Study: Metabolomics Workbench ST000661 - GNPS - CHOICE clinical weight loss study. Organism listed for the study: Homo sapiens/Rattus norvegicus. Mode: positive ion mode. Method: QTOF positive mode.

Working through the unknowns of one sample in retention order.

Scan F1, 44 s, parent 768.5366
376.2601	100.00 = C21H34N3O3+;
393.2859	61.18 = C21H37N4O3+;
768.5400	17.05 = C42H70N7O6+ (precursor);
751.5167	9.56 = C42H67N6O6+ (NH3 lost)
ID: Ion formula probably C42H70N7O6+. This ion alone may not settle the call. Estimated probability 0.58.

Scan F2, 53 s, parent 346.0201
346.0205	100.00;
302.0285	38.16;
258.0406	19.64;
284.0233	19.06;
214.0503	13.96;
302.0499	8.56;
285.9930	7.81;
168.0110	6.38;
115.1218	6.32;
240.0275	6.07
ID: Likely metal adduct ion. Estimated probability 0.65.

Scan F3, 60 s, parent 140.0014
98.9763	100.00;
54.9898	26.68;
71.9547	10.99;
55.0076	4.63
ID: Likely inorganic or metal-containing ion. Estimated probability 0.80.

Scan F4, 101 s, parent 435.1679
435.1702	100.00 = C19H33O7P2+ (precursor);
229.0026	45.63 = C5H11O6P2+;
183.0422	24.90;
379.1072	17.24 = C15H25O7P2+ (C4H8 lost);
165.0314	13.89 = C5H10O4P+;
375.1830	12.89;
117.0109	7.79;
375.0066	6.67;
314.9910	5.00;
147.0209	4.56 = C5H8O3P+
ID: Likely formula C19H32O7P2 ([M+H]+, ion C19H33O7P2+). Estimated probability 0.79.
Structure candidates for C19H32O7P2 [M+H]+, most likely first: CC(C)(C)c1ccc(OP2OCC(CO)(COP(O)O)CO2)c(C(C)(C)C)c1 (in silico) 0.18 | something else 0.82

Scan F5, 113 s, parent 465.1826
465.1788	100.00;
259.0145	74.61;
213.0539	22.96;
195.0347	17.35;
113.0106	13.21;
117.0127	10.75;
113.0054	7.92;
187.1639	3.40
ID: Candidate ion formulas, none certain: C26H29N2O4S+ (score 0.08, explains 94%).

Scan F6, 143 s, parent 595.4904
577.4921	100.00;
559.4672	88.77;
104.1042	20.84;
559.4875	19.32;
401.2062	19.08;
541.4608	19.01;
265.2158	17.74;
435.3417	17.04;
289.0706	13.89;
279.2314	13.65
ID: Ion formula probably C36H67O6+. A better scan would help confirm this.

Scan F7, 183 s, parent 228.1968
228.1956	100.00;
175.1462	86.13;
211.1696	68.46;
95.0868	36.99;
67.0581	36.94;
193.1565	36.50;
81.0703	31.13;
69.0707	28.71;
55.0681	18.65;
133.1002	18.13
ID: Composition C13H26NO2+; not identified further. A better scan would help confirm this.

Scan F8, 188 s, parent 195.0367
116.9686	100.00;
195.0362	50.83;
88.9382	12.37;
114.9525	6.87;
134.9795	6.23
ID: Likely inorganic or metal-containing ion. Estimated probability 0.80.

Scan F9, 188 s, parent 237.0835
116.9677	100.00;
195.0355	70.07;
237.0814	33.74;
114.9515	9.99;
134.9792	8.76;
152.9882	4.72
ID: Reads as calcium adduct ion (CaC8H21O3S+). Estimated probability 0.93.

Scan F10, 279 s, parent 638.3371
621.3107	100.00 = C33H51O7P2+ (NH3 lost);
509.1860	34.67 = C25H35O7P2+;
565.2481	24.57 = C29H43O7P2+ (C4H11N lost);
638.3366	11.83 = C33H54NO7P2+ (precursor);
453.1233	10.64 = C21H27O7P2+;
335.1777	7.13 = C19H28O3P+;
223.0527	5.89 = C11H12O3P+;
279.1146	5.45 = C15H20O3P+;
271.2061	4.15 = C19H27O+
ID: Ion formula probably C33H54NO7P2+. Estimated probability 0.59.
Structure candidates for C33H50O7P2 [M+NH4]+, most likely first: CC(C)(C)c1ccc(OP2OCC3(CO2)COP(=O)(Oc2ccc(C(C)(C)C)cc2C(C)(C)C)OC3)c(C(C)(C)C)c1 0.39 | something else 0.61

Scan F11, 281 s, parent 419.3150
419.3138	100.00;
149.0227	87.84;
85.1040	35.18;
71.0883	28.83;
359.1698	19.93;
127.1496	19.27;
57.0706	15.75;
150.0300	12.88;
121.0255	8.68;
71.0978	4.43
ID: Composition C26H43O4+; not identified further. A better scan would help confirm this.

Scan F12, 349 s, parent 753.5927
753.5899	100.00 = C43H82N2O6P+ (precursor);
184.0729	35.72 = C5H15NO4P+;
542.4902	11.98;
725.5543	4.58;
666.4686	3.38;
726.6016	2.94;
703.5734	2.31 = C39H80N2O6P+ (C4H2 lost);
666.5007	2.25;
726.5651	1.88;
524.3049	1.80
ID: Tentatively the lipid SM 38:4;O2 (C43H81N2O6P, [M+H]+). Estimated probability 0.68.

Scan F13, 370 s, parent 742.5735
742.5727	100.00 = C42H81NO7P+ (precursor);
184.0740	36.84 = C5H15NO4P+;
601.5113	14.32;
601.5491	3.87;
683.5020	1.86 = C39H72O7P+ (C3H9N lost);
600.5056	1.74
ID: Ion formula probably C42H81NO7P+. Estimated probability 0.88.

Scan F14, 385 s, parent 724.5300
724.5278	100.00 = C41H75NO7P+ (precursor);
575.4988	74.85;
583.5035	47.14;
337.2735	34.94 = C21H37O3+;
583.5193	15.08 = C36H72O3P+;
335.2560	10.16;
460.2843	8.93 = C23H43NO6P+;
184.0705	7.53;
388.2554	5.47
ID: Ion formula probably C41H75NO7P+. A better scan would help confirm this. Estimated probability 0.80.

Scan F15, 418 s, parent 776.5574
184.0734	100.00 = C5H15NO4P+;
185.0780	24.66;
387.2888	14.83 = C25H39O3+;
186.0782	7.81;
359.2649	6.71;
635.5438	6.71 = C43H71O3+
ID: Ion formula probably C45H79NO7P+. Class: Glycerophospholipids. Estimated probability 0.64.

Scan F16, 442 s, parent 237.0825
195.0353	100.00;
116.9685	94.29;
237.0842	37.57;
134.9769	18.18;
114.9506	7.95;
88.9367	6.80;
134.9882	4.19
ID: Reads as calcium adduct ion (CaC8H21O3S+). Estimated probability 0.93.

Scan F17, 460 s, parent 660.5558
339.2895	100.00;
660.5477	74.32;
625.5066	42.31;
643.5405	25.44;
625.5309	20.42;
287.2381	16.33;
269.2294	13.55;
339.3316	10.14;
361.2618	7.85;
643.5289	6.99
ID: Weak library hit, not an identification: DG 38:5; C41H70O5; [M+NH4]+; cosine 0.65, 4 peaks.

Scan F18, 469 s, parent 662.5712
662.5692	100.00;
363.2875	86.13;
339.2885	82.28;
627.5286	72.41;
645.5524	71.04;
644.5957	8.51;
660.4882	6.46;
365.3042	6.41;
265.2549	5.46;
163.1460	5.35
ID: Composition C41H76NO5+; not identified further. A better scan would help confirm this.

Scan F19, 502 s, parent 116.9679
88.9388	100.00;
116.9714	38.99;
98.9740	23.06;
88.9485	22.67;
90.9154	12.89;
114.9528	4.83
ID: Likely inorganic or metal-containing ion. A better scan would help confirm this. Estimated probability 0.78.

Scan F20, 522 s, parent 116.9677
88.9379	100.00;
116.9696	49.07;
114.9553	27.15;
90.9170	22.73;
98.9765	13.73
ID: Likely inorganic or metal-containing ion. Estimated probability 0.80.

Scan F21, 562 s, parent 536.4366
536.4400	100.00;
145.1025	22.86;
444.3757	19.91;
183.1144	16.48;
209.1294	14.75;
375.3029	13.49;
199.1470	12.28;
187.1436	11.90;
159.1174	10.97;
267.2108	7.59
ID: By mass alone: 159.1174 C12H15+.

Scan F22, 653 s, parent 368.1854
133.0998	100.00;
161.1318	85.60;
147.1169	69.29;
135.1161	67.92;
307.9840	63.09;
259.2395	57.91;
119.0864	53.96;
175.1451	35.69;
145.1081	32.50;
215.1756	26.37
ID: Ion formula probably C22H26NO4+.
